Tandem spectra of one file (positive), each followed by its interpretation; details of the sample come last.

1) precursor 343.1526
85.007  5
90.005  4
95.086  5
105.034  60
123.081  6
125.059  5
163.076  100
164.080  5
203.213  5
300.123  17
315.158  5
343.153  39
[M+H]+ of C20H22O5; best candidate, uncertain: Di(propylene glycol) dibenzoate, CC(COCC(C)OC(=O)c1ccccc1)OC(=O)c1ccccc1. Class: Benzene and substituted derivatives. Estimated probability 0.59. Retention 301 s.
Fragment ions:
95.086 C7H11+
105.034 C7H5O+
125.059 C7H9O2+
163.076 C10H11O2+ (loss of C10H12O3)
343.153 C20H23O5+ (precursor)
Candidates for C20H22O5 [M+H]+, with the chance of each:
Di(propylene glycol) dibenzoate, CC(COCC(C)OC(=O)c1ccccc1)OC(=O)c1ccccc1 (59%)
2-(2-benzoyloxypropoxy)propyl benzoate, CC(COC(=O)c1ccccc1)OCC(C)OC(=O)c1ccccc1 (11%)
3-(3-benzoyloxypropoxy)propyl benzoate, O=C(OCCCOCCCOC(=O)c1ccccc1)c1ccccc1 (10%)
2-(1-benzoyloxypropan-2-yloxy)propyl benzoate, CC(COC(=O)c1ccccc1)OC(C)COC(=O)c1ccccc1 (9%)
something else (11%)

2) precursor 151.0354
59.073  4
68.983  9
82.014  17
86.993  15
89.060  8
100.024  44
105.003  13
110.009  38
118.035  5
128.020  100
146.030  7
Reads as magnesium adduct ion (MgC5H7N2O2+). Estimated probability 0.79. Retention 300 s.

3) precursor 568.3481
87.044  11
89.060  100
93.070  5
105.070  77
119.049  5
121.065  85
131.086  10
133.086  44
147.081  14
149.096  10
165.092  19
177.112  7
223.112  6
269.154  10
Ion C30H50NO9+, likely [M+NH4]+ of C30H46O9; structure open. Estimated probability 0.88. Retention 308 s.
Fragment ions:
87.044 C4H7O2+
89.060 C4H9O2+
93.070 C7H9+
105.070 C8H9+
119.049 C8H7O+
121.065 C8H9O+
131.086 C10H11+
133.086 C6H13O3+
147.081 C10H11O+
149.096 C10H13O+
165.092 C10H13O2+
177.112 C8H17O4+
223.112 C16H15O+
269.154 C18H21O2+
Candidates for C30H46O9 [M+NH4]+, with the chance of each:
CC(c1ccccc1)c1ccc(OCCOCCOCCOCCOCCOCCOCCOCCO)cc1 (in silico) (10%)
something else (90%)

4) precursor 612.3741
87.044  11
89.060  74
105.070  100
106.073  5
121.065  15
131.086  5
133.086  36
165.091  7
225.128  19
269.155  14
Ion C32H54NO10+, likely [M+NH4]+ of C32H50O10; structure open. Estimated probability 0.87. Retention 304 s.
Fragment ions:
87.044 C4H7O2+
89.060 C4H9O2+
105.070 C8H9+
121.065 C8H9O+
131.086 C10H11+
133.086 C6H13O3+
165.091 C10H13O2+
225.128 C16H17O+
269.155 C18H21O2+
Candidates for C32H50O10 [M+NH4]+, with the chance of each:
CC(c1ccccc1)c1ccc(OCCOCCOCCOCCOCCOCCOCCOCCOCCO)cc1 (in silico) (9%)
OCCOCCOCCOCCOCCOCCOCCOCCOCCOc1ccccc1CCc1ccccc1 (in silico) (3%)
something else (88%)

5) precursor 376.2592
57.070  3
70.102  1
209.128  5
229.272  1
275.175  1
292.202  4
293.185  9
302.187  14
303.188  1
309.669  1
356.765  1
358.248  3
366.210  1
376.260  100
Likely CC(C)(C)C(=O)Nc1cc(NC(=O)C(C)(C)C)cc(NC(=O)C(C)(C)C)c1 (C21H33N3O3, [M+H]+). Class: Benzene and substituted derivatives. Estimated probability 0.75. Retention 293 s.
Fragment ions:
57.070 C4H9+ (piece *C(C)(C)C)
209.128 C11H17N2O2+ (loss of C10H17NO)
292.202 C16H26N3O2+ (piece *Nc1cc(NC(=O)C(C)(C)C)cc(NC(=O)C(C)(C)C)c1)
302.187 C17H24N3O2+ (loss of C4H10O)
376.260 C21H34N3O3+ (precursor)
Candidates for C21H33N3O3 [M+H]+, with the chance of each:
CC(C)(C)C(=O)Nc1cc(NC(=O)C(C)(C)C)cc(NC(=O)C(C)(C)C)c1 (75%)
something else (25%)

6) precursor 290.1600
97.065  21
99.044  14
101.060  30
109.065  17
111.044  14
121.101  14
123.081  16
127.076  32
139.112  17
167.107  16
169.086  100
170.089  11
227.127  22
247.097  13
Ion C13H24NO6+, likely [M+NH4]+ of C13H20O6; structure open. Estimated probability 0.88. Retention 301 s.
Fragment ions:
97.065 C6H9O+ (loss of C7H15NO5)
99.044 C5H7O2+ (loss of C8H17NO4)
101.060 C5H9O2+ (loss of C8H15NO4)
109.065 C7H9O+ (loss of C6H15NO5)
111.044 C6H7O2+ (loss of C7H17NO4)
121.101 C9H13+ (loss of C4H11NO6)
127.076 C7H11O2+ (loss of C6H13NO4)
139.112 C9H15O+ (loss of C4H9NO5)
167.107 C10H15O2+ (loss of C3H9NO4)
169.086 C9H13O3+ (loss of C4H11NO3)
Candidates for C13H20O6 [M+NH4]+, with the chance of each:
6,8-dioxotridecanedioic acid, O=C(O)CCCCC(=O)CC(=O)CCCCC(=O)O (5%)
CCC1CC(=O)OC(C)CC(=O)OC(C)CC(=O)O1 (3%)
CC(C)(CC(=O)CC(=O)CC(C)(C)C(=O)O)C(=O)O (in silico) (3%)
something else (89%)

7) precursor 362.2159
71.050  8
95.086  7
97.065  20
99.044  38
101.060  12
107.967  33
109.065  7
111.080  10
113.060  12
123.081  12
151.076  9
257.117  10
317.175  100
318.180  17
Tentative composition C17H32NO7+. This scan alone may not settle the call. Some main peaks are unassigned, so the spectrum may be mixed. Retention 304 s.

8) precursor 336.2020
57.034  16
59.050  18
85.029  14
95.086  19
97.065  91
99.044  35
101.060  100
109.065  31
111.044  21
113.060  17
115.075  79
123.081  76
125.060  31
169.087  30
Ion C15H30NO7+, likely [M+NH4]+ of C15H26O7; structure open. Estimated probability 0.88. Retention 297 s.
Fragment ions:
57.034 C3H5O+
59.050 C3H7O+
85.029 C4H5O2+
95.086 C7H11+
97.065 C6H9O+
99.044 C5H7O2+
101.060 C5H9O2+
109.065 C7H9O+
111.044 C6H7O2+
113.060 C6H9O2+
115.075 C6H11O2+
125.060 C7H9O2+
169.087 C9H13O3+ (loss of C6H17NO4)

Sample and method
Organism: Homo sapiens
Mass spectrometer: Q Exactive
Material: tooth crown (enamel and dentin)
Treatment: peroxymonosulfate bleaching
Method: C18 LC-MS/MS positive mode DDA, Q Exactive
Data set: phase 3 300 human teeth samples
